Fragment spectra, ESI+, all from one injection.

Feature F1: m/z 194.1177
(58.0656 160) C3H8N+ (C8H8O2 lost); (107.0491 24) C7H7O+ (C4H9NO lost); (135.0441 518) C8H7O2+ (C3H9N lost); (136.0476 15); (170.9730 27); (171.0381 15); (194.1177 1000) C11H16NO2+ (precursor)
Annotation: [M]+ of C11H16NO2; best candidate, uncertain: (4-carboxyphenyl)methyl-trimethylazanium, C[N+](C)(C)Cc1ccc(C(=O)O)cc1. Observed at 0.2 min.
Structure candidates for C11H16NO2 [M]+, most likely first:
  (4-carboxyphenyl)methyl-trimethylazanium, C[N+](C)(C)Cc1ccc(C(=O)O)cc1, p=57%
  (3-carboxyphenyl)methyl-trimethylazanium, C[N+](C)(C)Cc1cccc(C(=O)O)c1, p=6%
  not listed, p=37%

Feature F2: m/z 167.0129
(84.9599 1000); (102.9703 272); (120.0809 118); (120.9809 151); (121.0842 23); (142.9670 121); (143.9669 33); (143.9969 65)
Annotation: Probably not a sample metabolite as such: calcium adduct ion, CaC5H7N2O2+. Observed at 0.2 min.

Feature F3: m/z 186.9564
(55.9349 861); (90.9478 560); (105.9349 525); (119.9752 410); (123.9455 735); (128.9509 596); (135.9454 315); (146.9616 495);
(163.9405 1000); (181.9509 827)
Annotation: Reads as inorganic or metal-containing ion. Observed at 0.2 min.

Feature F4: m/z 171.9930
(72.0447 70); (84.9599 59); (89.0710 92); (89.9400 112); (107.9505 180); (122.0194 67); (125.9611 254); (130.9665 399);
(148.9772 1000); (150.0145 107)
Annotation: Reads as inorganic or metal-containing ion. Observed at 0.2 min.

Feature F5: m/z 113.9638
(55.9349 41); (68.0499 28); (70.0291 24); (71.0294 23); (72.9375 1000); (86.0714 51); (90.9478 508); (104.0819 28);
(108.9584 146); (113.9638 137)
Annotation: Probably not a sample metabolite as such: iron adduct ion, FeC2H4NO+. Observed at 0.2 min.

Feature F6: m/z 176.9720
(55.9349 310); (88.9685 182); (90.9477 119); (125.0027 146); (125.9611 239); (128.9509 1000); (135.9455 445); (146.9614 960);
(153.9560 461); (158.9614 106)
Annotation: Reads as inorganic or metal-containing ion. Observed at 0.2 min.

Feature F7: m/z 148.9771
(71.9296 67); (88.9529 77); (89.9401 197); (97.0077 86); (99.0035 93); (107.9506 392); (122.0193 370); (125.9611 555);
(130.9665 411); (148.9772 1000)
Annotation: Probably not a sample metabolite as such: iron adduct ion, FeC2H7NO3+. Observed at 0.2 min.

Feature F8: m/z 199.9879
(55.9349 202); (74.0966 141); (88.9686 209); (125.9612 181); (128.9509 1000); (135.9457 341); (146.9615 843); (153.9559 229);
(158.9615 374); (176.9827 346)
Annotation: Reads as inorganic or metal-containing ion. Observed at 0.2 min.

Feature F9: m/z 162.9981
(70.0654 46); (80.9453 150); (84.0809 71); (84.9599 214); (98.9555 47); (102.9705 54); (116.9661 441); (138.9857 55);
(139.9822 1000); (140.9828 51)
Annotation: Reads as inorganic or metal-containing ion. A better scan would help confirm this. Observed at 0.2 min.

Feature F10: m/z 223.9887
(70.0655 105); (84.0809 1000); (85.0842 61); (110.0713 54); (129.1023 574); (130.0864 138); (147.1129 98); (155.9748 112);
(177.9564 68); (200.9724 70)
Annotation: Reads as inorganic or metal-containing ion. A better scan would help confirm this. Observed at 0.2 min.

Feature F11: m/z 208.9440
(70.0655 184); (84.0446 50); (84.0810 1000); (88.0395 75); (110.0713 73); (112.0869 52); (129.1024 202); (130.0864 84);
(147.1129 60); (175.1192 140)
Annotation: Reads as inorganic or metal-containing ion. A better scan would help confirm this. Observed at 0.2 min.

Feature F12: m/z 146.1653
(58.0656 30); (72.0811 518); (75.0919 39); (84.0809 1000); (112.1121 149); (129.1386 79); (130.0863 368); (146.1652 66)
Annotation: Best structure, with high confidence: spermidine, NCCCCNCCCN (C7H19N3, [M+H]+). Some main peaks are unassigned, so the spectrum may be mixed. Observed at 0.2 min.

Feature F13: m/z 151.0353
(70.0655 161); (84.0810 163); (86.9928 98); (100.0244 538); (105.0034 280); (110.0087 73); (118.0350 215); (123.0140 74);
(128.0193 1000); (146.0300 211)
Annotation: Probably not a sample metabolite as such: magnesium adduct ion, MgC5H7N2O2+. Observed at 0.2 min.

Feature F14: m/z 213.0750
(70.0655 591) C4H8N+ (C2H6KN3O2 lost); (74.0969 108) C4H12N+ (C2H2KN3O2 lost); (84.0807 194) C5H10N+ (CH4KN3O2 lost); (110.0714 1000) C5H8N3+ (CH6KNO2 lost); (156.0770 293) C6H10N3O2+ (H4KN lost); (175.1195 186); (195.0646 121) C6H12KN4O+ (H2O lost); (195.0883 104);
(196.0485 817) C6H11KN3O2+ (NH3 lost); (213.0741 483) C6H14KN4O2+ (precursor)
Annotation: Tentatively Arginine, NC(N)=NCCCC(N)C(=O)O or a related isomer (C6H14N4O2, [M+K]+). Class: Carboxylic acids and derivatives. A better scan would help confirm this. Observed at 0.2 min.
Structure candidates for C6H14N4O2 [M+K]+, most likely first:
  Arginine, NC(N)=NCCCC(N)C(=O)O, p=30%
  not listed, p=70%

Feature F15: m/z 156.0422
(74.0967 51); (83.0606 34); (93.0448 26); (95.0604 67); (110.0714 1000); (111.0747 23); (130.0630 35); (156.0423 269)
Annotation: Reads as inorganic or metal-containing ion. A better scan would help confirm this. Observed at 0.3 min.

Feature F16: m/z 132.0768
(86.0966 205); (87.0554 35); (90.0551 1000) C3H8NO2+ (CH2N2 lost); (114.0663 24); (132.0769 585) C4H10N3O2+ (precursor)
Annotation: Likely Creatine, CN(CC(=O)O)C(=N)N (C4H9N3O2, [M+H]+). Class: Carboxylic acids and derivatives. Observed at 0.3 min.
Structure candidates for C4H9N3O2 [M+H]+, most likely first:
  Creatine, CN(CC(=O)O)C(=N)N, p=89%
  not listed, p=11%

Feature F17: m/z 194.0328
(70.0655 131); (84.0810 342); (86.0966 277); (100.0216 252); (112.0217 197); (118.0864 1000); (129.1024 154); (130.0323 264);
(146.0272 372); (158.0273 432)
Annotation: No annotation. Observed at 0.3 min.

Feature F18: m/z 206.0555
(60.0449 107) C2H6NO+ (C3H8NaO3P lost); (60.0813 155) C3H10N+ (C2H4NaO4P lost); (72.0811 125) C4H10N+ (CH4NaO4P lost); (85.0286 268); (86.0319 173); (86.0966 264) C5H12N+ (H2NaO4P lost); (118.0864 66); (146.0273 67);
(146.9820 1000) C2H5NaO4P+ (C3H9N lost); (206.0558 290) C5H14NNaO4P+ (precursor)
Annotation: [M+Na]+ of C5H14NO4P; best candidate, uncertain: Phosphocholine, C[N+](C)(C)CCOP(=O)([O-])O. Observed at 0.3 min.
Structure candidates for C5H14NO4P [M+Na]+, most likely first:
  Phosphocholine, C[N+](C)(C)CCOP(=O)([O-])O, p=65%
  not listed, p=35%

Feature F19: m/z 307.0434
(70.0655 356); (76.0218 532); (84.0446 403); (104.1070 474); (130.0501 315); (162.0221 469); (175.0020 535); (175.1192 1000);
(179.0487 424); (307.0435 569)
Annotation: Neutral losses: C5H8O4 to 175.0020. Fragments with one fitting formula: 130.0501 C5H8NO3+, 104.1070 C5H14NO+, 84.0446 C4H6NO+, 70.0655 C4H8N+. Possible markers: 104.1070 (choline), 84.0446 (glutamate or glutamine fragment), 70.0655 (proline immonium). Observed at 0.3 min.

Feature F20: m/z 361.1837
(70.0655 246) C4H8N+; (100.0506 157) C3H6N3O+; (112.0870 154) C5H10N3+; (115.0867 110) C5H11N2O+; (116.0707 162) C5H10NO2+; (158.0926 360) C6H12N3O2+; (172.1082 70) C7H14N3O2+ (C6H11N3O4 lost); (175.1191 250) C6H15N4O2+ (C7H10N2O4 lost);
(215.1142 195) C8H15N4O3+ (C5H10N2O3 lost); (361.1833 1000) C13H25N6O6+ (precursor)
Annotation: Best ion formula, uncertain: C13H25N6O6+. Observed at 0.3 min.

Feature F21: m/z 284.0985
(70.0655 37); (84.0446 319) C4H6NO+; (84.0810 48) C5H10N+; (102.0551 235) C4H8NO2+ (C6H6N4O3 lost); (110.0714 64) C5H8N3+ (C5H6N2O5 lost); (130.0500 506) C5H8NO3+ (C5H6N4O2 lost); (137.0459 481) C5H5N4O+ (C5H9NO4 lost); (147.0766 48) C5H11N2O3+ (C5H3N3O2 lost);
(148.0606 1000) C5H10NO4+ (C5H4N4O lost); (152.0569 56) C5H6N5O+ (C5H8O4 lost)
Annotation: Likely formula C10H13N5O5 ([M+H]+, ion C10H14N5O5+). A better scan would help confirm this. Observed at 0.3 min.
Structure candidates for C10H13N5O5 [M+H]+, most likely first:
  Crotonoside, Nc1nc(O)nc2c1ncn2C1OC(CO)C(O)C1O, p=10%
  Guanosine, Nc1nc2c(ncn2C2OC(CO)C(O)C2O)c(=O)[nH]1, p=4%
  7-beta-Ribofuranosylguanine, Nc1nc2ncn(C3OC(CO)C(O)C3O)c2c(=O)[nH]1, p=4%
  not listed, p=82%

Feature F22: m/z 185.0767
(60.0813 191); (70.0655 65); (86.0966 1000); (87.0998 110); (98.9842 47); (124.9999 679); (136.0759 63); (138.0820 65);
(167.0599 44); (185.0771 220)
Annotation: Ion formula C5H15NO4P+; adduct and structure open. The selected precursor is its M+1 isotope peak. Observed at 0.3 min.

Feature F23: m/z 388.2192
(70.0655 762) C4H8N+; (84.0446 237) C4H6NO+; (84.0810 928) C5H10N+; (86.0966 470) C5H12N+; (101.0710 276) C4H9N2O+; (129.1023 1000) C6H13N2O+; (130.0864 336) C6H12NO2+; (147.1129 444) C6H15N2O2+;
(150.0586 213); (388.2201 327) C16H30N5O6+ (precursor)
Annotation: Best ion formula, uncertain: C16H30N5O6+. This ion alone may not settle the call. Observed at 0.3 min.

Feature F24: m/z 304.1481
(70.0655 379) C4H8N+; (72.0811 711) C4H10N+; (84.0810 1000) C5H10N+; (86.0966 290) C5H12N+; (129.1024 310) C6H13N2O+ (C6H9NO5 lost); (130.0864 388) C6H12NO2+ (C6H10N2O4 lost); (147.1129 505) C6H15N2O2+ (C6H7NO4 lost); (173.1287 222) C8H17N2O2+ (C4H5NO4 lost);
(189.1236 234) C8H17N2O3+ (C4H5NO3 lost); (199.1078 207) C9H15N2O3+ (C3H7NO3 lost)
Annotation: Best ion formula, uncertain: C12H22N3O6+. Observed at 0.3 min.

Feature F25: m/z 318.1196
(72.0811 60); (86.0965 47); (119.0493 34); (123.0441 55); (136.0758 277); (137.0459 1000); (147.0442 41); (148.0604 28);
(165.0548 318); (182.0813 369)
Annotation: Fragments with one fitting formula: 137.0459 C5H5N4O+, 136.0758 C8H10NO+, 123.0441 C7H7O2+, 72.0811 C4H10N+. Possible markers: 136.0758 (tyrosine immonium). Formula candidates: C14H16N5O4+ 0.39; C14H24NO3S2+ 0.21. Observed at 0.4 min.

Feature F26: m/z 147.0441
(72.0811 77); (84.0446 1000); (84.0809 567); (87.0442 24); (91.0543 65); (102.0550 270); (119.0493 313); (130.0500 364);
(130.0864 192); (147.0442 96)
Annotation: Neutral losses: CO to 119.0493. Fragments with one fitting formula: 91.0543 C7H7+, 84.0809 C5H10N+, 84.0446 C4H6NO+, 72.0811 C4H10N+. Possible markers: 84.0809 (lysine or pipecolate immonium), 84.0446 (glutamate or glutamine fragment). Observed at 0.4 min.

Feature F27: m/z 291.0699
(70.0655 71) C4H8N+; (72.0811 126) C4H10N+; (84.0446 80) C4H6NO+; (86.0966 61); (116.0707 92) C5H10NO2+ (C5H2N3NaO3 lost); (130.0500 66) C5H8NO3+ (C5H4N3NaO2 lost); (143.1181 102); (159.0280 1000) C5H4N4NaO+ (C5H8O4 lost);
(162.0762 79); (291.0703 67) C10H12N4NaO5+ (precursor)
Annotation: Likely Inosine, O=c1nc[nH]c2c1ncn2C1OC(CO)C(O)C1O (C10H12N4O5, [M+Na]+). Class: Purine nucleosides. Observed at 0.4 min.
Structure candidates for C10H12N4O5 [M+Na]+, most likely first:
  Inosine, O=c1nc[nH]c2c1ncn2C1OC(CO)C(O)C1O, p=70%
  Allopurinol riboside, OCC1OC(n2ncc3c(O)ncnc32)C(O)C1O, p=6%
  not listed, p=24%

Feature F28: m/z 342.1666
(70.0655 1000) C4H8N+; (72.0811 45) C4H10N+; (84.0445 43) C4H6NO+; (84.0809 63) C5H10N+; (86.0966 45) C5H12N+; (110.0714 71) C5H8N3+; (116.0707 221) C5H10NO2+; (199.1079 469) C9H15N2O3+ (C6H9NO3 lost);
(227.1030 556) C10H15N2O4+ (C5H9NO2 lost); (342.1663 75) C15H24N3O6+ (precursor)
Annotation: Likely Pro-Glu-Pro, O=C(O)CCC(NC(=O)C1CCCN1)C(=O)N1CCCC1C(=O)O or a close isomer (C15H23N3O6, [M+H]+). Class: Polypeptides. Observed at 0.4 min.
Structure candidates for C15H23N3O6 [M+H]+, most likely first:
  Pro-Glu-Pro, O=C(O)CCC(NC(=O)C1CCCN1)C(=O)N1CCCC1C(=O)O, p=73%
  not listed, p=27%

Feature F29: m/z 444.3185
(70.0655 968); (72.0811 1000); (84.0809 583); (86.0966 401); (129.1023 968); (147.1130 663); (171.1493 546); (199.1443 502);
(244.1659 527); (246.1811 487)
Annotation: Fragments with one fitting formula: 171.1493 C9H19N2O+, 147.1130 C6H15N2O2+, 129.1023 C6H13N2O+, 86.0966 C5H12N+, 84.0809 C5H10N+, 72.0811 C4H10N+, 70.0655 C4H8N+. Possible markers: 86.0966 (leucine or isoleucine immonium), 84.0809 (lysine or pipecolate immonium), 70.0655 (proline immonium). Formula candidates: C21H42N5O5+ 0.24. Observed at 0.4 min.

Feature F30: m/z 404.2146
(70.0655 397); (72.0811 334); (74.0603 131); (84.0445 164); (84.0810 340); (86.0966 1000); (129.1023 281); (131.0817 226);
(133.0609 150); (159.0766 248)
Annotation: Fragments with one fitting formula: 159.0766 C6H11N2O3+, 131.0817 C5H11N2O2+, 129.1023 C6H13N2O+, 86.0966 C5H12N+, 84.0810 C5H10N+, 84.0445 C4H6NO+, 74.0603 C3H8NO+, 72.0811 C4H10N+, 70.0655 C4H8N+. Possible markers: 86.0966 (leucine or isoleucine immonium), 84.0810 (lysine or pipecolate immonium), 84.0445 (glutamate or glutamine fragment). Observed at 0.5 min.
